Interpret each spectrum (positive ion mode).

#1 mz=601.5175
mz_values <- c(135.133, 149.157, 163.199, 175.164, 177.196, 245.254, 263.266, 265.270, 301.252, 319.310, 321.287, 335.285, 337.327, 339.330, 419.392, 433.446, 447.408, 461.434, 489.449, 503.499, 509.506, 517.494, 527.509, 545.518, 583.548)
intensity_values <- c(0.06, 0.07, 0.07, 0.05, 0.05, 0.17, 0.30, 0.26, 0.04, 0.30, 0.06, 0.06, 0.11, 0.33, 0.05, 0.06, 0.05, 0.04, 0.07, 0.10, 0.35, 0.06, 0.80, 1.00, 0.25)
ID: Ion formula probably C39H69O4+. This scan alone may not settle the call. Some main peaks are unassigned, so the spectrum may be mixed. RT 22.3 min.

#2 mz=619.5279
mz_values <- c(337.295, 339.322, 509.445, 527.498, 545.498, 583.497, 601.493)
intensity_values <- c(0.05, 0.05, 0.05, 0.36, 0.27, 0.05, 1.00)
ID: Ion formula C39H71O5+; adduct and structure open. This scan alone may not settle the call. Some main peaks are unassigned, so the spectrum may be mixed. RT 22.3 min.

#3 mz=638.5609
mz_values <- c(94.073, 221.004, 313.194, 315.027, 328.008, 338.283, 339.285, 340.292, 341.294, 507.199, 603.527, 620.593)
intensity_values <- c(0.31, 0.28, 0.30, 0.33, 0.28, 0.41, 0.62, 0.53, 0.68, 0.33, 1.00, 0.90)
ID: Ion formula probably C39H74NO5+. What was isolated is the M+2 isotope of that ion. RT 22.3 min.

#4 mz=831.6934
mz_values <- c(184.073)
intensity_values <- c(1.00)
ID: Likely formula C47H95N2O7P ([M+H]+, ion C47H96N2O7P+). (p = 0.83). RT 22.4 min.
Peak assignments: 184.073: C5H15NO4P+

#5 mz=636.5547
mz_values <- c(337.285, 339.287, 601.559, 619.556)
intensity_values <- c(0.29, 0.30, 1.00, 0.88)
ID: Ion formula probably C39H74NO5+. This scan alone may not settle the call. Some main peaks are unassigned, so the spectrum may be mixed. RT 22.4 min.

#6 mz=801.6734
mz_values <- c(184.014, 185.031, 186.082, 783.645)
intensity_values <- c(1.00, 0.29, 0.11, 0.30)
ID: Ion formula probably C46H92N2O6P+. What was isolated is the M+2 isotope of that ion. RT 22.4 min.

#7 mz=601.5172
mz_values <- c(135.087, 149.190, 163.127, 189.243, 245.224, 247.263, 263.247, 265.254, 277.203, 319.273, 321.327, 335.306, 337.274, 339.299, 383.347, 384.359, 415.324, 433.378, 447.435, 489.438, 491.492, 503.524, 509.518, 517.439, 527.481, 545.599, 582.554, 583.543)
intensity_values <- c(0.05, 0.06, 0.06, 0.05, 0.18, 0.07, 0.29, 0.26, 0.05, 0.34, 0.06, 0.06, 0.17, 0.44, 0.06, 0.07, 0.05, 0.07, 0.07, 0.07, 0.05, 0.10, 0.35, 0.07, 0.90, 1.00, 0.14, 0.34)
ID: Ion formula probably C39H69O4+. Some main peaks are unassigned, so the spectrum may be mixed. RT 22.5 min.

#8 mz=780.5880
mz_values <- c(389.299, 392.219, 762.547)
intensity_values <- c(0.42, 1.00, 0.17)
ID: Ion formula probably C45H83NO7P+. (p = 0.68). RT 22.6 min.
Peak assignments: 392.219: C18H35NO6P+

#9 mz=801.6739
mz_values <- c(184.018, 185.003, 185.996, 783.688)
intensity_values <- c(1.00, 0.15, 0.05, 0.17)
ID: Ion formula probably C46H92N2O6P+. What was isolated is the M+2 isotope of that ion. RT 22.8 min.

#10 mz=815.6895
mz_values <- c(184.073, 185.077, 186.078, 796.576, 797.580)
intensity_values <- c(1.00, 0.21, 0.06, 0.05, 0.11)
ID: Tentatively the lipid SM 42:2;O2 (C47H93N2O6P, [M+H]+). What was isolated is the M+2 isotope of that ion. (p = 0.69). RT 22.8 min.

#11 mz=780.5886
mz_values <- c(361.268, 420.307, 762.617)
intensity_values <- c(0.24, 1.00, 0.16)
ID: Ion formula probably C45H83NO7P+. RT 22.9 min.

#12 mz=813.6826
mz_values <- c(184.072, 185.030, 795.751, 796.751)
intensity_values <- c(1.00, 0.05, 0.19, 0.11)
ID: Ion formula C47H94N2O6P+; adduct and structure open. RT 22.9 min.

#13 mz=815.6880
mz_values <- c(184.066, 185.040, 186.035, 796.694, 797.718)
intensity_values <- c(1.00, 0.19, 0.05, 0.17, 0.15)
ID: Ion formula probably C47H94N2O6P+. What was isolated is the M+2 isotope of that ion. RT 23.0 min.

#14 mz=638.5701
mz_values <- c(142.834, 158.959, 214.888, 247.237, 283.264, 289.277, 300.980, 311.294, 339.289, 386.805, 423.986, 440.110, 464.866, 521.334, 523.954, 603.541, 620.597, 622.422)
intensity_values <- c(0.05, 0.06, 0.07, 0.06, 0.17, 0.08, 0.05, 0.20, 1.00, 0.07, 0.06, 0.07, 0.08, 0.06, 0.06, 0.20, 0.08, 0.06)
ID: Likely formula C39H72O5 ([M+NH4]+, ion C39H76NO5+). Class: Glycerolipids. This scan alone may not settle the call. (p = 0.93). RT 23.1 min.
Peak assignments: 339.289: C21H39O3+; 311.294: C20H39O2+; 283.264: C18H35O2+

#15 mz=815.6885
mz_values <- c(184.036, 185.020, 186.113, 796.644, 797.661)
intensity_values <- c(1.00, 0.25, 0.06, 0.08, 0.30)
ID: Ion formula probably C47H94N2O6P+. What was isolated is the M+2 isotope of that ion. (p = 0.51). RT 23.3 min.

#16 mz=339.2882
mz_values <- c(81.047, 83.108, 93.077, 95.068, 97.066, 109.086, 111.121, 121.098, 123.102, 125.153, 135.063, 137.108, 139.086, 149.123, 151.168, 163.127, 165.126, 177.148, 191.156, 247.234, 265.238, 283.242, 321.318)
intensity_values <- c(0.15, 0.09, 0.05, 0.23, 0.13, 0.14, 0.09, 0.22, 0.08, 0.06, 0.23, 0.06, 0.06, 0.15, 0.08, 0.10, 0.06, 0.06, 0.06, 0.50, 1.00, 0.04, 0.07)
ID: Ion formula C21H39O3+; adduct and structure open. This scan alone may not settle the call. Some main peaks are unassigned, so the spectrum may be mixed. RT 23.3 min.

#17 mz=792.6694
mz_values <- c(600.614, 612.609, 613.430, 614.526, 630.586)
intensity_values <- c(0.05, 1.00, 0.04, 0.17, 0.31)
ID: Tentatively the lipid HexCer 42:2;O2 (C48H91NO8, [M+H-H2O]+). (p = 0.68). RT 23.3 min.
Peak assignments: 614.526: C40H70O4+•; 612.609: C42H78NO+

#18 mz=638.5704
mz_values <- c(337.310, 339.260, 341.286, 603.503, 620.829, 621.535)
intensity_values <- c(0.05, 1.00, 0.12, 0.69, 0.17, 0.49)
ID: Reads as inorganic or metal-containing ion. (p = 0.80). RT 23.3 min.

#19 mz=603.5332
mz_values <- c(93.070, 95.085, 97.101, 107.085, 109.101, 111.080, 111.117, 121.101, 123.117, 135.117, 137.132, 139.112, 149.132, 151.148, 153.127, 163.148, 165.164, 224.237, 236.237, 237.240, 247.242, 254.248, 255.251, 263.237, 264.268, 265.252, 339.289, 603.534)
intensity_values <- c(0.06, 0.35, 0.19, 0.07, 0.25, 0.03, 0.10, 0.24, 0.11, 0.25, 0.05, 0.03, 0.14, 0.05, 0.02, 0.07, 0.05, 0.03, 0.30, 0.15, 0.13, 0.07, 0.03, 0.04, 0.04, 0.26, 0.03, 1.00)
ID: Likely formula C39H72O5 ([M+H-H2O]+, ion C39H71O4+). (p = 0.87). RT 23.3 min.
Peak assignments: 603.534: C39H71O4+ precursor; 339.289: C21H39O3+; 265.252: C18H33O+; 263.237: C18H31O+; 247.242: C18H31+; 165.164: C12H21+; 163.148: C12H19+; 153.127: C10H17O+; 151.148: C11H19+; 149.132: C11H17+; 139.112: C9H15O+; 137.132: C10H17+; 135.117: C10H15+; 123.117: C9H15+; 121.101: C9H13+; 111.117: C8H15+; 111.080: C7H11O+; 109.101: C8H13+; 107.085: C8H11+; 97.101: C7H13+; 95.085: C7H11+; 93.070: C7H9+

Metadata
Source: Homo sapiens
Study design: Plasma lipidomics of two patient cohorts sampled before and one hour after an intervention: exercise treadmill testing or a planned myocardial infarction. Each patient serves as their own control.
Material: plasma
Extract: modified Folch chloroform/methanol
Method: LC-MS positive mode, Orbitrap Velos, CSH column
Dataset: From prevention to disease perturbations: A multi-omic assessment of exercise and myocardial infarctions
